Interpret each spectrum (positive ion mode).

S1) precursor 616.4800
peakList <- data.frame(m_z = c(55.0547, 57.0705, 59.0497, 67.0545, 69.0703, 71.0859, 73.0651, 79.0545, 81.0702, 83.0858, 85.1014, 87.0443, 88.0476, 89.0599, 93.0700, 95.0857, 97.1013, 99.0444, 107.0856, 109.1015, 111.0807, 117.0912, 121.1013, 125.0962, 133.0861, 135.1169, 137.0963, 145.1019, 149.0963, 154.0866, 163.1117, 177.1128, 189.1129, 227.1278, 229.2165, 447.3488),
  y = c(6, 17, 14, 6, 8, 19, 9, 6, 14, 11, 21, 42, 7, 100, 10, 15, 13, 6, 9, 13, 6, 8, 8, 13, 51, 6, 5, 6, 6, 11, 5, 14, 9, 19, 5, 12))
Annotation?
Small ions: 163.1117 C11H15O+, 154.0866 C8H12NO2+, 149.0963 C10H13O+, 145.1019 C11H13+, 137.0963 C9H13O+, 135.1169 C10H15+, 133.0861 C6H13O3+, 125.0962 C8H13O+, 121.1013 C9H13+, 117.0912 C6H13O2+, 111.0807 C7H11O+, 109.1015 C8H13+, 107.0856 C8H11+, 99.0444 C5H7O2+, 97.1013 C7H13+, 95.0857 C7H11+, 93.0700 C7H9+, 89.0599 C4H9O2+, 87.0443 C4H7O2+, 85.1014 C6H13+, 83.0858 C6H11+, 81.0702 C6H9+, 79.0545 C6H7+, 73.0651 C4H9O+, 71.0859 C5H11+, 69.0703 C5H9+, 67.0545 C5H7+, 59.0497 C3H7O+, 57.0705 C4H9+, 55.0547 C4H7+. Often a marker: 133.0861 (polyethylene glycol unit), 89.0599 (polyethylene glycol unit); isomers are possible. Ranked ion formulas (unconfirmed): C34H66NO8+ (96% of fragment height). tR 5.2 min.

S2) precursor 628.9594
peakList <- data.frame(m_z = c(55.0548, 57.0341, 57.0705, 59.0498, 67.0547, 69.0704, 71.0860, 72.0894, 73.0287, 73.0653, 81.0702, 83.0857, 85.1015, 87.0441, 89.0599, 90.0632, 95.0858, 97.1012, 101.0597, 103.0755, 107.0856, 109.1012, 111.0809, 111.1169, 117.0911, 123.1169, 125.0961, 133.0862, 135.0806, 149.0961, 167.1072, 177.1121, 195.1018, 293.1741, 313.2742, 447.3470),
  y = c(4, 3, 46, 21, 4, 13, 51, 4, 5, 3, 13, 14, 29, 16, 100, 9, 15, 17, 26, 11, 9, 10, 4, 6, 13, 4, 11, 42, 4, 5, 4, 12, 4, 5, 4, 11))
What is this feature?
Small ions: 149.0961 C10H13O+, 133.0862 C6H13O3+, 125.0961 C8H13O+, 117.0911 C6H13O2+, 111.1169 C8H15+, 109.1012 C8H13+, 107.0856 C8H11+, 103.0755 C5H11O2+, 101.0597 C5H9O2+, 97.1012 C7H13+, 95.0858 C7H11+, 89.0599 C4H9O2+, 87.0441 C4H7O2+, 85.1015 C6H13+, 83.0857 C6H11+, 81.0702 C6H9+, 73.0287 C3H5O2+, 71.0860 C5H11+, 69.0704 C5H9+, 59.0498 C3H7O+, 57.0705 C4H9+. Often a marker: 133.0862 (polyethylene glycol unit), 89.0599 (polyethylene glycol unit); isomers are possible. tR 5.9 min.

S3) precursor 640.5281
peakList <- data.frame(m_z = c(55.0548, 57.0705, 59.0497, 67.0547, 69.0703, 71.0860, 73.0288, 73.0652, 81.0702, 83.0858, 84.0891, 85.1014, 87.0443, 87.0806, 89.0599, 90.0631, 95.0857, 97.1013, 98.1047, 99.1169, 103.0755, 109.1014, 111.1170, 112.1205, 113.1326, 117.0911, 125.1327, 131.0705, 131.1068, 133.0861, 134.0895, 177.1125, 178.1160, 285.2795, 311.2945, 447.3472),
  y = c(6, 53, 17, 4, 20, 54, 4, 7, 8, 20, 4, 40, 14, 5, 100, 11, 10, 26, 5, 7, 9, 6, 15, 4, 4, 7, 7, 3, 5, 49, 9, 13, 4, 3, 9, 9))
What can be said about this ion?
Best ion formula, uncertain: C34H72NO9+. The selected precursor is its M+2 isotope peak. tR 5.9 min.

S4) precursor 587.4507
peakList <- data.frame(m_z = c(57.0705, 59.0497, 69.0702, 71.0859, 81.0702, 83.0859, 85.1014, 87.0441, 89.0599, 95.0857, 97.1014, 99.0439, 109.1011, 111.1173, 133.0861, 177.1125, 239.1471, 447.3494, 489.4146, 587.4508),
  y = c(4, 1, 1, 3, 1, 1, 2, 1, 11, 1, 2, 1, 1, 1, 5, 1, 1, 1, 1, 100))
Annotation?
C31H64NaO8+; most likely C31H64O8 as [M+Na]+. No structure assigned. Likely class: Organooxygen compounds. This ion alone may not settle the call. tR 6.0 min.
Fragment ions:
  57.0705: C4H9+
  59.0497: C3H7O+
  69.0702: C5H9+
  71.0859: C5H11+
  81.0702: C6H9+
  83.0859: C6H11+
  85.1014: C6H13+
  87.0441: C4H7O2+
  95.0857: C7H11+
  97.1014: C7H13+
  99.0439: C5H7O2+
  109.1011: C8H13+
  111.1173: C8H15+
  489.4146: C28H57O6+ loss of C3H7NaO2
  587.4508: precursor

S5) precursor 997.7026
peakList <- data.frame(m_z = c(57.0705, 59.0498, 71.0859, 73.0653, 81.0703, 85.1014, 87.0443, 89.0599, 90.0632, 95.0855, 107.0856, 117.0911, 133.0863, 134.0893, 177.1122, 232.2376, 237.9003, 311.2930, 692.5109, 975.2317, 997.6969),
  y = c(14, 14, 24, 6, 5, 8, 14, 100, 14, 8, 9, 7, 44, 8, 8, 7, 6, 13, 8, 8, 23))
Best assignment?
C50H102NaO17+; most likely C50H102O17 as [M+Na]+. No structure assigned. This ion alone may not settle the call. tR 6.2 min.
Fragment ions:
  57.0705: C4H9+
  59.0498: C3H7O+
  71.0859: C5H11+
  73.0653: C4H9O+
  81.0703: C6H9+
  85.1014: C6H13+
  87.0443: C4H7O2+
  89.0599: C4H9O2+
  95.0855: C7H11+
  107.0856: C8H11+
  117.0911: C6H13O2+
  133.0863: C6H13O3+
  177.1122: C8H17O4+
  997.6969: precursor

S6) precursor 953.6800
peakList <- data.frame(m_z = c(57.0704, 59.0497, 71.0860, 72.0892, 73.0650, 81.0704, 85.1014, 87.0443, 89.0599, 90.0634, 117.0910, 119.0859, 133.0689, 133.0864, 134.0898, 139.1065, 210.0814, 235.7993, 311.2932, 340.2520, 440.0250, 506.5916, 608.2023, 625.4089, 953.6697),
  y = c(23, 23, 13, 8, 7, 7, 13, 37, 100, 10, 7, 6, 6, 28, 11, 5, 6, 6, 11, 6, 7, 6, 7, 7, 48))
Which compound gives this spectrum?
C48H98NaO16+; most likely C48H98O16 as [M+Na]+. No structure assigned. This ion alone may not settle the call. tR 6.2 min.
Fragment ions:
  57.0704: C4H9+
  59.0497: C3H7O+
  71.0860: C5H11+
  73.0650: C4H9O+
  81.0704: C6H9+
  85.1014: C6H13+
  87.0443: C4H7O2+
  89.0599: C4H9O2+
  117.0910: C6H13O2+
  119.0859: C9H11+
  133.0864: C6H13O3+
  953.6697: precursor

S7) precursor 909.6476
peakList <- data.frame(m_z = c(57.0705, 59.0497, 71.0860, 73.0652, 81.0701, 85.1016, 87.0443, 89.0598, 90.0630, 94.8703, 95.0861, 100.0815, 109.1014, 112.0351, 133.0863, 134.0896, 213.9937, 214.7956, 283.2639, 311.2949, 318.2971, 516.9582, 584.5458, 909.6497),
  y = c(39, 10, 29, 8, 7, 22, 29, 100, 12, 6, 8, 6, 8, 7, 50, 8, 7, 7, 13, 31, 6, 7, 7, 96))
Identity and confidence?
C46H94NaO15+; most likely C46H94O15 as [M+Na]+. No structure assigned. Likely class: Organooxygen compounds. This ion alone may not settle the call. tR 6.2 min.
Fragment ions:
  57.0705: C4H9+
  59.0497: C3H7O+
  71.0860: C5H11+
  73.0652: C4H9O+
  81.0701: C6H9+
  85.1016: C6H13+
  87.0443: C4H7O2+
  89.0598: C4H9O2+
  95.0861: C7H11+
  109.1014: C8H13+
  133.0863: C6H13O3+
  283.2639: C18H35O2+
  311.2949: C20H39O2+
  909.6497: precursor

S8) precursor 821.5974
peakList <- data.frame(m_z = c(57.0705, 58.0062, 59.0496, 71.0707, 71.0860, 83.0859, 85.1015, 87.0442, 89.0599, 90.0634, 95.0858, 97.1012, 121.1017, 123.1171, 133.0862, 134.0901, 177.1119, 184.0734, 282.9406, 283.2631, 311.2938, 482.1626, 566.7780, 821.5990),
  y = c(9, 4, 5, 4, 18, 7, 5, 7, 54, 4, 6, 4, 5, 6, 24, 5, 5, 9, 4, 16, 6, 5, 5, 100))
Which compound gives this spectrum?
C42H86NaO13+; most likely C42H86O13 as [M+Na]+. No structure assigned. This ion alone may not settle the call. tR 6.2 min.
Fragment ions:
  57.0705: C4H9+
  59.0496: C3H7O+
  71.0860: C5H11+
  83.0859: C6H11+
  85.1015: C6H13+
  87.0442: C4H7O2+
  89.0599: C4H9O2+
  95.0858: C7H11+
  97.1012: C7H13+
  121.1017: C9H13+
  123.1171: C9H15+
  133.0862: C6H13O3+
  177.1119: C8H17O4+
  184.0734: C9H12O4+•
  283.2631: C18H35O2+
  311.2938: C20H39O2+
  821.5990: precursor

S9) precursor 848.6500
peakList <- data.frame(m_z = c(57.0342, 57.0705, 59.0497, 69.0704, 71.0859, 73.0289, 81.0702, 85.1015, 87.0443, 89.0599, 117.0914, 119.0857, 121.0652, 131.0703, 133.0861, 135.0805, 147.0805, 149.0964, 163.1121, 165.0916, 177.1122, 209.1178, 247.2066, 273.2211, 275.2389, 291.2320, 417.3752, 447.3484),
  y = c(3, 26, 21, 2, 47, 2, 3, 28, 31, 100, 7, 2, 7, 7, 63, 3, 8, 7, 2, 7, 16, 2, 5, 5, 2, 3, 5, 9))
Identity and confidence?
Small ions: 165.0916 C10H13O2+, 149.0964 C10H13O+, 133.0861 C6H13O3+, 131.0703 C6H11O3+, 121.0652 C8H9O+, 117.0914 C6H13O2+, 89.0599 C4H9O2+, 87.0443 C4H7O2+, 85.1015 C6H13+, 71.0859 C5H11+, 59.0497 C3H7O+, 57.0705 C4H9+. Often a marker: 133.0861 (polyethylene glycol unit), 89.0599 (polyethylene glycol unit); isomers are possible. tR 6.2 min.

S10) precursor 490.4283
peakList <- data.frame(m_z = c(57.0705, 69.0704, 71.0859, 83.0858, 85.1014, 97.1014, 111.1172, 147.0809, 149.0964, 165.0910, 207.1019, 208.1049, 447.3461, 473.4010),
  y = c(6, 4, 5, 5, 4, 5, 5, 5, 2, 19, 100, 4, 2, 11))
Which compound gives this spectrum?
Tentatively alpha-TOCHOPHERYL ACETATE, CC(=O)Oc1c(C)c(C)c2c(c1C)CCC(C)(CCCC(C)CCCC(C)CCCC(C)C)O2 or a related isomer (C31H52O3, [M+NH4]+). Likely class: Prenol lipids. tR 7.4 min.
Fragment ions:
  57.0705: C4H9+
  69.0704: C5H9+
  71.0859: C5H11+
  83.0858: C6H11+
  85.1014: C6H13+
  97.1014: C7H13+
  111.1172: C8H15+
  147.0809: C10H11O+
  165.0910: C10H13O2+
  207.1019: C12H15O3+
  473.4010: C31H53O3+ loss of NH3
Candidates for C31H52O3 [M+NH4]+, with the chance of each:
  alpha-TOCHOPHERYL ACETATE, CC(=O)Oc1c(C)c(C)c2c(c1C)CCC(C)(CCCC(C)CCCC(C)CCCC(C)C)O2: 0.62
  CCCCCCCCCCCCCCCCC1(C)CCc2c(C)c(OC(C)=O)c(C)c(C)c2O1: 0.05
  CC(=O)Oc1c(C)c(C)c2c(c1C)CCC(C)(CCCCC(C)CCCC(C)CCC(C)C)O2: 0.04
  CCC(C)CCCC(C)CCCC(C)CCC1(C)CCc2c(C)c(OC(C)=O)c(C)c(C)c2O1: 0.03
  CCC(CCCC(C)CCCC(C)C)CCC1(C)CCc2c(C)c(OC(C)=O)c(C)c(C)c2O1: 0.03
  other: 0.23

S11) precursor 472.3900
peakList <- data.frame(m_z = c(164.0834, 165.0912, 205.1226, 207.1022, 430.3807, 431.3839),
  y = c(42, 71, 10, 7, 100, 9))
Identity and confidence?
Losses from the precursor: C2H2O to 430.3807. Ranked ion formulas (unconfirmed): C29H50N3O2+ (82% of fragment height). tR 7.5 min.

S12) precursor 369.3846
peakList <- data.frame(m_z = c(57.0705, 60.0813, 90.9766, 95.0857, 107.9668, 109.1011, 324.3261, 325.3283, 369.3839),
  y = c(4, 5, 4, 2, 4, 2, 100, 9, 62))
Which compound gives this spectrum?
Likely Stearamidopropyl dimethylamine, CCCCCCCCCCCCCCCCCC(=O)NCCCN(C)C or a close isomer (C23H48N2O, [M+H]+). Likely class: Fatty Acyls. tR 7.7 min.
Fragment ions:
  60.0813: C3H10N+
  324.3261: C21H42NO+ loss of C2H7N
  369.3839: precursor
Candidates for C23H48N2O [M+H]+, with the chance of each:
  Stearamidopropyl dimethylamine, CCCCCCCCCCCCCCCCCC(=O)NCCCN(C)C: 0.76
  N-[3-(dimethylamino)propyl]-16-methylheptadecanamide, CC(C)CCCCCCCCCCCCCCC(=O)NCCCN(C)C: 0.03
  other: 0.21

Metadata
Source: Homo sapiens
MS platform: Q Exactive
Clinical group: healthy
Extract: ethanol-water (9:1)
Material: arm skin
Method: C18 positive ESI, Q Exactive
Data set: Amerindians UrbanizationGradient
Tags: feces, urine, skin, urban
